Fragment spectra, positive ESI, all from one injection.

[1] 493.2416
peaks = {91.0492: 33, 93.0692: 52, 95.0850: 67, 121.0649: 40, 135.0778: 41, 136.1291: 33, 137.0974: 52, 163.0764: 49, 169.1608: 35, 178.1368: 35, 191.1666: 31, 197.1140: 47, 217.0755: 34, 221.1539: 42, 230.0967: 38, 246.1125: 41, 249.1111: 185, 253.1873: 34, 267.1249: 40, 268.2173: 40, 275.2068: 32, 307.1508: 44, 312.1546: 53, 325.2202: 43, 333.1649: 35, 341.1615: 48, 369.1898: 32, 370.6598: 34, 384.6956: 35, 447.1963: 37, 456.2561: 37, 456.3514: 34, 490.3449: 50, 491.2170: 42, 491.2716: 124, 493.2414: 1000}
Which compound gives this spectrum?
Tentative composition C24H38NaO9+. Another ion of the same compound would help confirm this. It comes off at 4.5 min.

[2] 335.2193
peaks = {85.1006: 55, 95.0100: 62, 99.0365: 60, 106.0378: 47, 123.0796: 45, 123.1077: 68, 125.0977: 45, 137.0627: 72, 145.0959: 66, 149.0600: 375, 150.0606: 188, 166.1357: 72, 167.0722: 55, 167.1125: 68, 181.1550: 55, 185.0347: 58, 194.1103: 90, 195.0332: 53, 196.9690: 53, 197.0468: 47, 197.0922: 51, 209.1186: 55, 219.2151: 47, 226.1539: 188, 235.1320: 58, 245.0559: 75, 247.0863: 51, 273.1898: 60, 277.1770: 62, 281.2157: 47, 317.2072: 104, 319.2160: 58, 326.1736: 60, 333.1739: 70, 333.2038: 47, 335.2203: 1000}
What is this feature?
Tentative composition C18H32NaO4+. It comes off at 4.6 min.

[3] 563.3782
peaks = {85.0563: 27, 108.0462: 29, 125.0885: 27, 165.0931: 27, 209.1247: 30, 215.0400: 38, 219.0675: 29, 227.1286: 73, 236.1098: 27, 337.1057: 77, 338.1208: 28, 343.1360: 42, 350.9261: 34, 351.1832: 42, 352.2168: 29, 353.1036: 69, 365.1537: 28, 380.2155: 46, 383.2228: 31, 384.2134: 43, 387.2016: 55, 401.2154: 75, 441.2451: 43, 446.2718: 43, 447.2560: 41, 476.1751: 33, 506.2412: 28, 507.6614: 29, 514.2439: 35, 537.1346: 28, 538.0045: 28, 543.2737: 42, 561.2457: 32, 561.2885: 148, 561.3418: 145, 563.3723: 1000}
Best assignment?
The ion is C27H56NaO10+. Another ion of the same compound would help confirm this. It comes off at 4.6 min.

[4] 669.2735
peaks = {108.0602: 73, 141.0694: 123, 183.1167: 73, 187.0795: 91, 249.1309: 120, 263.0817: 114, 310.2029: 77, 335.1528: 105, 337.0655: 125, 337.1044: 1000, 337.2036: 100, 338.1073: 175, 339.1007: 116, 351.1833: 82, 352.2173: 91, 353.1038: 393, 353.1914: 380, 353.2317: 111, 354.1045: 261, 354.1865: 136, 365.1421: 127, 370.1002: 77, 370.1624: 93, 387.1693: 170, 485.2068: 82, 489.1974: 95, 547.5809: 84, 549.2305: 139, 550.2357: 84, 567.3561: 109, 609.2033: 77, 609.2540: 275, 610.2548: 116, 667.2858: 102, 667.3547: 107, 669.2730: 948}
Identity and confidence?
Tentative composition C30H46NaO15+. This scan alone may not settle the call. It comes off at 4.6 min.
Peak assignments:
  m/z 669.2730 C30H46NaO15+ (precursor)
  m/z 609.2540 C30H41O13+
  m/z 489.1974 C22H33O12+
  m/z 353.2317 C20H33O5+
  m/z 353.1914 C17H30NaO6+
  m/z 353.1038 C11H22NaO11+
  m/z 339.1007 C23H15O3+
  m/z 183.1167 C14H15+
  m/z 141.0694 C11H9+

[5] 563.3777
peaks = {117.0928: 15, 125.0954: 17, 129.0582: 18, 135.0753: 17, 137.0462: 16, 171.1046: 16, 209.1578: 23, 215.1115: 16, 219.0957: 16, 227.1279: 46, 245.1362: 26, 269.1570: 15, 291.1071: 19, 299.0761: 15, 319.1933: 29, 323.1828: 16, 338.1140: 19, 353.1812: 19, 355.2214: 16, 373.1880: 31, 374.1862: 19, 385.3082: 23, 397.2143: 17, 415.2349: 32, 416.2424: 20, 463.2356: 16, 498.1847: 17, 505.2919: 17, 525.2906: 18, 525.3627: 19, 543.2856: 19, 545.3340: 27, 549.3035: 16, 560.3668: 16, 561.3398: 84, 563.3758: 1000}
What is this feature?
Tentative composition C27H56NaO10+. Another ion of the same compound would help confirm this. It comes off at 4.6 min.

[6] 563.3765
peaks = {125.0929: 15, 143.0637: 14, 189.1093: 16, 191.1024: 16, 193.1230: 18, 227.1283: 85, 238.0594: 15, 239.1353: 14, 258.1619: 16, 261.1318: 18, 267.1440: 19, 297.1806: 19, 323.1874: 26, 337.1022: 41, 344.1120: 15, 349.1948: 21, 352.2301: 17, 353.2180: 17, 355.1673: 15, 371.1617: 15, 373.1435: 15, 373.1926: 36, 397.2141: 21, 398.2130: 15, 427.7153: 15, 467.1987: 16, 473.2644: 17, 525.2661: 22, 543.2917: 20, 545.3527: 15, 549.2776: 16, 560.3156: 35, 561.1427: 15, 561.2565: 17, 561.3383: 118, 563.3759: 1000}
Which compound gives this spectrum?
Tentative composition C27H56NaO10+. Another ion of the same compound would help confirm this. It comes off at 4.6 min.

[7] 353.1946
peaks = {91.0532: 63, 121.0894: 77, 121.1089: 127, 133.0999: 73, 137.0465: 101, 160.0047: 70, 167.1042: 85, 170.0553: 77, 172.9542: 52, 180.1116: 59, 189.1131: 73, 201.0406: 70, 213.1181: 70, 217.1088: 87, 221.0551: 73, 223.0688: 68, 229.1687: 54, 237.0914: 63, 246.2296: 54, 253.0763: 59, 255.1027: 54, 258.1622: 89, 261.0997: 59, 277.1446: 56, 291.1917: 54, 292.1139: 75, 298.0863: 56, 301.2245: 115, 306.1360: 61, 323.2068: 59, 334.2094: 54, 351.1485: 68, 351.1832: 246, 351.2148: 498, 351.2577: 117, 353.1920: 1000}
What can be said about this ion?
Tentative composition C17H30NaO6+. Another ion of the same compound would help confirm this. It comes off at 4.6 min.

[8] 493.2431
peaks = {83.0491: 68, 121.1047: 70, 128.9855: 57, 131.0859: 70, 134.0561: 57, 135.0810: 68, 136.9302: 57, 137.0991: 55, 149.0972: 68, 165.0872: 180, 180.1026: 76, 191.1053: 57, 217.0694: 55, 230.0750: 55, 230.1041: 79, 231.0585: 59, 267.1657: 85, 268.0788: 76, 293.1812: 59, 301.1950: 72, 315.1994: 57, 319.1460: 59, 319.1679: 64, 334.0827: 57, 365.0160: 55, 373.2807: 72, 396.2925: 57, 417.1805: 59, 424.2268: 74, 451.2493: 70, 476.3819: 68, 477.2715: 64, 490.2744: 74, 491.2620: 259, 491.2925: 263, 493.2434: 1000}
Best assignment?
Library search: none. No confident formula. By mass alone: 131.0859 C10H11+, 83.0491 C5H7O+. It comes off at 4.6 min.

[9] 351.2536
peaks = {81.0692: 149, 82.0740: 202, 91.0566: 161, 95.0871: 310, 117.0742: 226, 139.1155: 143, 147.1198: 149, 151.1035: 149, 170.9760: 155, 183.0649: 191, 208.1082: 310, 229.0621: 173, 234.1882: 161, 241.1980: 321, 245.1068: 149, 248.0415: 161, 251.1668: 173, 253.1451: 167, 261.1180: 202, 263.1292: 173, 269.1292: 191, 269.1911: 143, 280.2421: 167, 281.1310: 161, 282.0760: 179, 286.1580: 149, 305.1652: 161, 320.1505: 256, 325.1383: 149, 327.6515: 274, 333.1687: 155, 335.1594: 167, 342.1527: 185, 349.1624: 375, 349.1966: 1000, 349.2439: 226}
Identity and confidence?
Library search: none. No confident formula. By mass alone: 81.0692 C6H9+. It comes off at 4.7 min.

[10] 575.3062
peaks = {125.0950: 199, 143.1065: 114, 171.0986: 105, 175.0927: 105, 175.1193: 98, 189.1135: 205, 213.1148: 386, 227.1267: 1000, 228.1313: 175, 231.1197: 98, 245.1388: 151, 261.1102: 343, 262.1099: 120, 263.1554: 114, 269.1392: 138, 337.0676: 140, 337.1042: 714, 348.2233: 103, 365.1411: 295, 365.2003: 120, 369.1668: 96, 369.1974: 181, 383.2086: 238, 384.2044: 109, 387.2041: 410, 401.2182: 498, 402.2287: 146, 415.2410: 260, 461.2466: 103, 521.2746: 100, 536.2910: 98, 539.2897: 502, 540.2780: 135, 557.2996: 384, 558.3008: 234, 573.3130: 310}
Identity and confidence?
Tentative composition C28H47O12+. This scan alone may not settle the call. It comes off at 4.7 min.

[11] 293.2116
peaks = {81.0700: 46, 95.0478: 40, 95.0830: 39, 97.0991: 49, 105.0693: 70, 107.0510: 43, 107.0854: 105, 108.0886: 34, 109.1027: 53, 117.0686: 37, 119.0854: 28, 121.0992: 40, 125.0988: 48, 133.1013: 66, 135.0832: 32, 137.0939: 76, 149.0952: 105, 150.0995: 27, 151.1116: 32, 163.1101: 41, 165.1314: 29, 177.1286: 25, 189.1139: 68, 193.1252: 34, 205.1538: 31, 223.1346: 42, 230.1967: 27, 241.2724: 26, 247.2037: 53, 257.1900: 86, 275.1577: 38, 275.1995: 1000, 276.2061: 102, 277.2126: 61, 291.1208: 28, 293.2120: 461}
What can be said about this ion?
C18H29O3+; most likely C18H28O3 as [M+H]+. No structure assigned. It comes off at 4.7 min.
Peak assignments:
  m/z 293.2120 C18H29O3+ (precursor)
  m/z 276.2061 C18H28O2+•
  m/z 275.1995 C18H27O2+
  m/z 257.1900 C18H25O+
  m/z 247.2037 C17H27O+
  m/z 149.0952 C10H13O+
  m/z 133.1013 C10H13+
  m/z 107.0854 C8H11+
  m/z 105.0693 C8H9+
  m/z 81.0700 C6H9+

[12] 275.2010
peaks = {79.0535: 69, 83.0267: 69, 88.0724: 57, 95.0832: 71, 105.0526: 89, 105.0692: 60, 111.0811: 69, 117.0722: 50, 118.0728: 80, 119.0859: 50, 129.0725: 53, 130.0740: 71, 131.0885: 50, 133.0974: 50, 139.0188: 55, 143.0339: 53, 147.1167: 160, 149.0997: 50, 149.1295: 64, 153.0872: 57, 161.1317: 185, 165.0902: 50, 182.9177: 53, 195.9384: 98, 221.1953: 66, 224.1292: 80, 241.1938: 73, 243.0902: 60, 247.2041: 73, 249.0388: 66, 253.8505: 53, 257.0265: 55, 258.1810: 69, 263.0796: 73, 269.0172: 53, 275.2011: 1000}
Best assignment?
The ion is C18H27O2+. It comes off at 4.7 min.

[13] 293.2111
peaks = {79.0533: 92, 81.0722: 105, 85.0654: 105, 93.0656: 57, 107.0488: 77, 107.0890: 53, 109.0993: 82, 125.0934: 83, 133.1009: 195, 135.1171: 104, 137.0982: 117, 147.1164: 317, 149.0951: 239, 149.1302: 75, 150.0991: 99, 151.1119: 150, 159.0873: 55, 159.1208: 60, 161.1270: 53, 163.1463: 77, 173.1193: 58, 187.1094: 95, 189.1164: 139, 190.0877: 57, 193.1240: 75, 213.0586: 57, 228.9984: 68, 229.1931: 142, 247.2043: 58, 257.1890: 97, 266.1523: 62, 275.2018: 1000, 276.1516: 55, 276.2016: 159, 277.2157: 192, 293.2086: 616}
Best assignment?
The ion is C18H29O3+. It comes off at 4.8 min.

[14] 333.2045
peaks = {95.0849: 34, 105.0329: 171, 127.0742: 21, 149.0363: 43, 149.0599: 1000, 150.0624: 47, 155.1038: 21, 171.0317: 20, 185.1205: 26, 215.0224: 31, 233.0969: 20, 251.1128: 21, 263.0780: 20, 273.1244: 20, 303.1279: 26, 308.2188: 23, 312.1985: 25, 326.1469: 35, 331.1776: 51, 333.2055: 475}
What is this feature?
The ion is C20H29O4+. This scan alone may not settle the call. It comes off at 4.8 min.
Peak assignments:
  m/z 333.2055 C20H29O4+ (precursor)
  m/z 149.0599 C9H9O2+
  m/z 105.0329 C7H5O+

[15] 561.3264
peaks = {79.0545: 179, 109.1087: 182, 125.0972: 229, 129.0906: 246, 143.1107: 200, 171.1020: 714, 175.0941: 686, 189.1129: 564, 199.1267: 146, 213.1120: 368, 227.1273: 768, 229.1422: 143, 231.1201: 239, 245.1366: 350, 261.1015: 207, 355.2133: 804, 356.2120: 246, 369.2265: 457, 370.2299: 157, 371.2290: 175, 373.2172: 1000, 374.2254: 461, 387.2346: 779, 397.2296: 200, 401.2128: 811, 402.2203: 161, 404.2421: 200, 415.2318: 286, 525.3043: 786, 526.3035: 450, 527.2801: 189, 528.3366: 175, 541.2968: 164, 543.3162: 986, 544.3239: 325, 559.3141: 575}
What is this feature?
The ion is C28H49O11+. This scan alone may not settle the call. It comes off at 4.8 min.

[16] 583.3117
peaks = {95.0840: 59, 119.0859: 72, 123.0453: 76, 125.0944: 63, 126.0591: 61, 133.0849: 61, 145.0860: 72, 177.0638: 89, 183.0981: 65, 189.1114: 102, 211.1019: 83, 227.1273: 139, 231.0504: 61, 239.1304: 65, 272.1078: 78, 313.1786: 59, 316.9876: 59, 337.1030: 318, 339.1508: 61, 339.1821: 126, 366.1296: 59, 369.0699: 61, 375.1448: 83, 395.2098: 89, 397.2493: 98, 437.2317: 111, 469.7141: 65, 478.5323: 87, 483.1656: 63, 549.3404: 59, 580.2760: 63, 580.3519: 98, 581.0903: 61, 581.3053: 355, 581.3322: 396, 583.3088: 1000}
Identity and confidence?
Tentative composition C28H48NaO11+. Another ion of the same compound would help confirm this. It comes off at 4.8 min.

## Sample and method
Organism: Homo sapiens
Acquired on: maXis
Material: feces
Dataset: Danone fermentation study
Repository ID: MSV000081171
